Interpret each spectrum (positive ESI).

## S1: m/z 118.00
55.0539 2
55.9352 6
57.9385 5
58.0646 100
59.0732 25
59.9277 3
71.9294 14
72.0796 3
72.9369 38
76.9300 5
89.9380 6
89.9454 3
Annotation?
Reads as inorganic or metal-containing ion. Confidence 0.80. Elutes at 274 s.

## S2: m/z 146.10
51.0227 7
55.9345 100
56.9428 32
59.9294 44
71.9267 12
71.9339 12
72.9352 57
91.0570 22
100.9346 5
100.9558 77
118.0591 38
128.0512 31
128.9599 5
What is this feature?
Reads as inorganic or metal-containing ion. Confidence 0.80. Elutes at 283 s.

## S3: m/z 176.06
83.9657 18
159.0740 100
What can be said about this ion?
Reads as inorganic or metal-containing ion. This scan alone may not settle the call. Confidence 0.78. Elutes at 280 s.

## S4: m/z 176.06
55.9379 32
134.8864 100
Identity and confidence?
Reads as inorganic or metal-containing ion. This scan alone may not settle the call. Confidence 0.78. Elutes at 262 s.

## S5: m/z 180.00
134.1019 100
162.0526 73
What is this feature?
Reads as inorganic or metal-containing ion. This scan alone may not settle the call. Confidence 0.78. Elutes at 266 s.

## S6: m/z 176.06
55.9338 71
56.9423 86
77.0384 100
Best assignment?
Reads as inorganic or metal-containing ion. This scan alone may not settle the call. Confidence 0.78. Elutes at 270 s.

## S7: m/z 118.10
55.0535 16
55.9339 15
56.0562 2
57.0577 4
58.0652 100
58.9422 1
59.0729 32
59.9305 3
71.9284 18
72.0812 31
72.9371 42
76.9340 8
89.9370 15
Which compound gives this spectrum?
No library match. No confident formula. Elutes at 263 s.

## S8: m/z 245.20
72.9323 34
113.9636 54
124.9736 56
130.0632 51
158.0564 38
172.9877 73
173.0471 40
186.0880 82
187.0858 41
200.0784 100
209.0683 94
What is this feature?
Reads as inorganic or metal-containing ion. This scan alone may not settle the call. Confidence 0.78. Elutes at 261 s.

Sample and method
Species: Mus musculus
Mass spectrometer: ABI Sciex 5600 TripleTOF
Preparation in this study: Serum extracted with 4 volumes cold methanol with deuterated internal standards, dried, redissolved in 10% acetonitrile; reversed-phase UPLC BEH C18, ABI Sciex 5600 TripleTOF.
Treatment: none (chow diet)
Material: serum
Genotype: wild type
Sample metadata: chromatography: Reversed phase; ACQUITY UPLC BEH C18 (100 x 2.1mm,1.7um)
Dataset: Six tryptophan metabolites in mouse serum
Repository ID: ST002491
